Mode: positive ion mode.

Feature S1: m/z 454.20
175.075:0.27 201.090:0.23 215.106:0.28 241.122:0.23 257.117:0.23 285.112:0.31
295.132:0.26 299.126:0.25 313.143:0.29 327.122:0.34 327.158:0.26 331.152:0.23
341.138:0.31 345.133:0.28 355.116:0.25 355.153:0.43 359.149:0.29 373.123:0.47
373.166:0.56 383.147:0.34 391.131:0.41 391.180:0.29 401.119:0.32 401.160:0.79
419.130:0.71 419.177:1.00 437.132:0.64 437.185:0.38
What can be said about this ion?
Reads as metal adduct ion. Observed at 273 s.

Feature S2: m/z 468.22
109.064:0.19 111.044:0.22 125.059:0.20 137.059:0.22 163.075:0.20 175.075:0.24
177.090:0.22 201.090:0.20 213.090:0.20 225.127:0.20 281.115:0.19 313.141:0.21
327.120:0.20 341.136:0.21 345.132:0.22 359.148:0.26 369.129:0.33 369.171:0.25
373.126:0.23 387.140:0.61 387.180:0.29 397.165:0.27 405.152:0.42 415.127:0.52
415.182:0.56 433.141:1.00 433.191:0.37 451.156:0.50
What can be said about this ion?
Fragments with one fitting formula: 137.059 C8H9O2+, 125.059 C7H9O2+, 111.044 C6H7O2+, 109.064 C7H9O+. No confident formula. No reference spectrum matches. Observed at 275 s.

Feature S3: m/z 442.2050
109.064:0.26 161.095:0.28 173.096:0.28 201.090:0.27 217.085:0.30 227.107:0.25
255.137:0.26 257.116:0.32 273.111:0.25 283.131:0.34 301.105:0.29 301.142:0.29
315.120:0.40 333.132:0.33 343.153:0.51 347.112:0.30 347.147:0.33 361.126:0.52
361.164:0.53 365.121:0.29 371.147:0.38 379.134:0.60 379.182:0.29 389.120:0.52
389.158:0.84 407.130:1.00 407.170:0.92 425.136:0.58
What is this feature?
Fragments with one fitting formula: 109.064 C7H9O+. No confident formula. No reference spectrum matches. Observed at 277 s.

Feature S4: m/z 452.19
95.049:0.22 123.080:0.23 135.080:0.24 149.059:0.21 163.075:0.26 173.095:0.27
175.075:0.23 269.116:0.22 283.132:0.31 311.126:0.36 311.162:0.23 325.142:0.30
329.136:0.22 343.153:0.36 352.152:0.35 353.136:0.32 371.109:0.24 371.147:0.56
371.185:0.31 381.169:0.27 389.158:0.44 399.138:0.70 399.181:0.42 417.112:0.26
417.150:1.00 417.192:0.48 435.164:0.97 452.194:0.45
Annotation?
Fragments with one fitting formula: 135.080 C9H11O+, 123.080 C8H11O+, 95.049 C6H7O+. No confident formula. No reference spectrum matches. Observed at 278 s.

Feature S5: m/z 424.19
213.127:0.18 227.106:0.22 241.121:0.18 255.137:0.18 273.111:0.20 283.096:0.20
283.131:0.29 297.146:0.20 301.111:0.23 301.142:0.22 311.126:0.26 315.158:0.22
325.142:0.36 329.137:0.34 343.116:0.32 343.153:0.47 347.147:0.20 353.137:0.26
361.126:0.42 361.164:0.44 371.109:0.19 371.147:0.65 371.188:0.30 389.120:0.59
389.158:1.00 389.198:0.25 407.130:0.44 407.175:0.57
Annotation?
Reads as metal adduct ion. Observed at 282 s.

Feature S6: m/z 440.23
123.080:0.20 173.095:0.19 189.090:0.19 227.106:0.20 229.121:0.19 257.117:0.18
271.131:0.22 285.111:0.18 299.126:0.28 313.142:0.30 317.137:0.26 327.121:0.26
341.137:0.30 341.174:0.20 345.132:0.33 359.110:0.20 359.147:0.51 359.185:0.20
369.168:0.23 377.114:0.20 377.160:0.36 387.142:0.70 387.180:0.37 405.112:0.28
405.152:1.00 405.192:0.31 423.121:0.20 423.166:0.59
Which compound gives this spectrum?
Fragments with one fitting formula: 123.080 C8H11O+. No confident formula. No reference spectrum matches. Observed at 287 s.

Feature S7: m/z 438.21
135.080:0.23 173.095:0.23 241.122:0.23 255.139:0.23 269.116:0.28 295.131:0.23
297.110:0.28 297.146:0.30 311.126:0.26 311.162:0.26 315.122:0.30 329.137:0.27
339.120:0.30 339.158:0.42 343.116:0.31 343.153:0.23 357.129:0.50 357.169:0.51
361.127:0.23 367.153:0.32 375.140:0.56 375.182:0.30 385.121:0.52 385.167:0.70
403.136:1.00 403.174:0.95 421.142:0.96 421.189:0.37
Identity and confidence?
Fragments with one fitting formula: 135.080 C9H11O+. No confident formula. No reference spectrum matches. Observed at 287 s.

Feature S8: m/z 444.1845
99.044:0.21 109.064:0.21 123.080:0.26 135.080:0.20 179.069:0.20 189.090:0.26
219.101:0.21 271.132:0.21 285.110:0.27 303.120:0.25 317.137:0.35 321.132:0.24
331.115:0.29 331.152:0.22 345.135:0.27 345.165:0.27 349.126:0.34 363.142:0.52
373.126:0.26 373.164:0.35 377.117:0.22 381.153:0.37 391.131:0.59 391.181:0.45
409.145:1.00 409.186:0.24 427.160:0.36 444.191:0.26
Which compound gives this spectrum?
Fragments with one fitting formula: 135.080 C9H11O+, 123.080 C8H11O+, 109.064 C7H9O+, 99.044 C5H7O2+. No confident formula. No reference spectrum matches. Observed at 290 s.

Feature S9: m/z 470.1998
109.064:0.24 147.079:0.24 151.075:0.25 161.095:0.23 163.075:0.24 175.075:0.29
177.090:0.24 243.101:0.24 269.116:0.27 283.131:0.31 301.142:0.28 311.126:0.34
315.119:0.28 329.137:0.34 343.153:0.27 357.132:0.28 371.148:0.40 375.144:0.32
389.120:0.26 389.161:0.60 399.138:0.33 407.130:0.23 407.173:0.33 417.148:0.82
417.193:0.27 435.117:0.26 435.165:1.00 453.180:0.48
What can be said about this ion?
Fragments with one fitting formula: 151.075 C9H11O2+, 147.079 C10H11O+, 109.064 C7H9O+. No confident formula. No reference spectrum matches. Observed at 290 s.

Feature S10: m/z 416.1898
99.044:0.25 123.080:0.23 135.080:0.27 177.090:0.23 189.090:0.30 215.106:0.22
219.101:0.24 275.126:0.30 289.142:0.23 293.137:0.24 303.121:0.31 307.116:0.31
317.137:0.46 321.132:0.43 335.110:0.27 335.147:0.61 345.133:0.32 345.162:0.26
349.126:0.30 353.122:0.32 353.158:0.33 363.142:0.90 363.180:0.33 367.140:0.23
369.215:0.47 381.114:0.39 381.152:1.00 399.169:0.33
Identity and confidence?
Fragments with one fitting formula: 135.080 C9H11O+, 123.080 C8H11O+, 99.044 C5H7O2+. No confident formula. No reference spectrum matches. Observed at 291 s.

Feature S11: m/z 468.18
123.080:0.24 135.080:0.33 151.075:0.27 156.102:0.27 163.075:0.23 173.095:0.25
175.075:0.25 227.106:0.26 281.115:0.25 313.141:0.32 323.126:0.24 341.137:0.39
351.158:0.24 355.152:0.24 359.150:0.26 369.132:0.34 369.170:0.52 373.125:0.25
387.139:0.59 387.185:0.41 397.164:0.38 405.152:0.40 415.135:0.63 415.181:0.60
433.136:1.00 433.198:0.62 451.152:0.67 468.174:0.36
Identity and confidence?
Fragments with one fitting formula: 156.102 C8H14NO2+, 151.075 C9H11O2+, 135.080 C9H11O+, 123.080 C8H11O+. No confident formula. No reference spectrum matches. Observed at 291 s.

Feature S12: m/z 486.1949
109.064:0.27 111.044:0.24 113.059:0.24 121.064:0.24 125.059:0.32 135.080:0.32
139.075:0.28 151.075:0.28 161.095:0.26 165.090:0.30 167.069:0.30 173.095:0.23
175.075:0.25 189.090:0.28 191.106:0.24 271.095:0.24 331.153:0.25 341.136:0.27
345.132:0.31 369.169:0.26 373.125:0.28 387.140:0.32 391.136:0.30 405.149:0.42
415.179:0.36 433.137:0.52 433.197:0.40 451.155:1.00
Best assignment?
Fragments with one fitting formula: 165.090 C10H13O2+, 151.075 C9H11O2+, 135.080 C9H11O+, 125.059 C7H9O2+, 121.064 C8H9O+, 113.059 C6H9O2+, 111.044 C6H7O2+, 109.064 C7H9O+. No confident formula. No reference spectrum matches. Observed at 291 s.

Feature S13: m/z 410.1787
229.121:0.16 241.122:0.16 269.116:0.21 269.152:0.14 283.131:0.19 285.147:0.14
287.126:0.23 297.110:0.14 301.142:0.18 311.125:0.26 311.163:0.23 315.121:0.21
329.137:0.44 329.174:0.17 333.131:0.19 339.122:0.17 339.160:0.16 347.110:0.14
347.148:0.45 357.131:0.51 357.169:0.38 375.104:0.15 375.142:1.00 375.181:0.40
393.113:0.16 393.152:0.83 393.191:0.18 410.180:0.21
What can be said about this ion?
No confident formula. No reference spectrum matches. Observed at 293 s.

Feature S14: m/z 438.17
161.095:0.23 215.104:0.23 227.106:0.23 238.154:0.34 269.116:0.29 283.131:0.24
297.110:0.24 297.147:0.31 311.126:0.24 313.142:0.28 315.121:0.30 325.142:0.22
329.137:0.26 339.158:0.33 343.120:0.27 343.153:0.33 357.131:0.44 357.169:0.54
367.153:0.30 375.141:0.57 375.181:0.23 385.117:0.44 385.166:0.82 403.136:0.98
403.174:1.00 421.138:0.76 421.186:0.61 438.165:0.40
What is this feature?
No confident formula. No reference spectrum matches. Observed at 295 s.

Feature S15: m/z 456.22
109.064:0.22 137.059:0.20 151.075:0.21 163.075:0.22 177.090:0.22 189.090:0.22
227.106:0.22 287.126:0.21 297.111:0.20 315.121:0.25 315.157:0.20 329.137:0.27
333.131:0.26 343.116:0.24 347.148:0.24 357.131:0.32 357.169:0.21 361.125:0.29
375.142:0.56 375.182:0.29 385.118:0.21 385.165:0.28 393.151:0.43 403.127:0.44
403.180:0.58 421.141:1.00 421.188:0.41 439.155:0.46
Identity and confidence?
Fragments with one fitting formula: 151.075 C9H11O2+, 109.064 C7H9O+. No confident formula. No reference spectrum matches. Observed at 297 s.

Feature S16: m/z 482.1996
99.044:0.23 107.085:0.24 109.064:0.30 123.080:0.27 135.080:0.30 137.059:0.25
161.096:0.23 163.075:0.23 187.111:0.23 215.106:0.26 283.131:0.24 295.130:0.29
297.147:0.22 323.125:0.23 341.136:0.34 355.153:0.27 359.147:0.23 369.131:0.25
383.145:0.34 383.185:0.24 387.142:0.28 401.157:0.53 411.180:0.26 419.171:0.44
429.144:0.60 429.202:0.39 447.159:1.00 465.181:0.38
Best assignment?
Fragments with one fitting formula: 135.080 C9H11O+, 123.080 C8H11O+, 109.064 C7H9O+, 107.085 C8H11+, 99.044 C5H7O2+. No confident formula. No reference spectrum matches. Observed at 298 s.

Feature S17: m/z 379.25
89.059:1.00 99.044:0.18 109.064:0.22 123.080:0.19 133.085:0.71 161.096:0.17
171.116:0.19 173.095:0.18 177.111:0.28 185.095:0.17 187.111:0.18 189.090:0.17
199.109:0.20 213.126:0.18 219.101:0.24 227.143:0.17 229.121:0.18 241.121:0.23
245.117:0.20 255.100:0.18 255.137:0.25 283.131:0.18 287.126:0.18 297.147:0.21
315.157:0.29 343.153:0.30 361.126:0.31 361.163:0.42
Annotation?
Fragments with one fitting formula: 171.116 C13H15+, 133.085 C6H13O3+, 123.080 C8H11O+, 109.064 C7H9O+, 99.044 C5H7O2+, 89.059 C4H9O2+. No confident formula. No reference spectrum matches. Observed at 298 s.

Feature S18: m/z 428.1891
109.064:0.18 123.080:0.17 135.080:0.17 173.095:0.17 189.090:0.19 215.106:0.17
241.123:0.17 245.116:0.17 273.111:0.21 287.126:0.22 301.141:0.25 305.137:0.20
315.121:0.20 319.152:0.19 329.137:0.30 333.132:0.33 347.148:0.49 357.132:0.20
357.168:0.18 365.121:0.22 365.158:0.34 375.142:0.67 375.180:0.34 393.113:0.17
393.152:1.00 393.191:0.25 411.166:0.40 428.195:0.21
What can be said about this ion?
Fragments with one fitting formula: 135.080 C9H11O+, 123.080 C8H11O+, 109.064 C7H9O+. No confident formula. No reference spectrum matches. Observed at 299 s.

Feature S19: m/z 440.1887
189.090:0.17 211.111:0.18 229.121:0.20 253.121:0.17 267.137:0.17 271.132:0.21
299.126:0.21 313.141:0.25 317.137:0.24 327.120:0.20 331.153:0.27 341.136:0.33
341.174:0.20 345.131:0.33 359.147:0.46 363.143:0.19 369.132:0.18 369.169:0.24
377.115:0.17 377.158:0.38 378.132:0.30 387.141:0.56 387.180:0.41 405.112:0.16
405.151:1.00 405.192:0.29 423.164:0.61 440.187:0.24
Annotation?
No confident formula. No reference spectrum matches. Observed at 301 s.

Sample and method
Source given for the study: environmental samples
Mass spectrometer: Q Exactive
Extract: solid phase extraction (PPL), methanol
Method: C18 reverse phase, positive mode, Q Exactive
Setting: Amazon rain-forest soil
Material: soil dissolved organic matter
Study: Soil DOM
Repository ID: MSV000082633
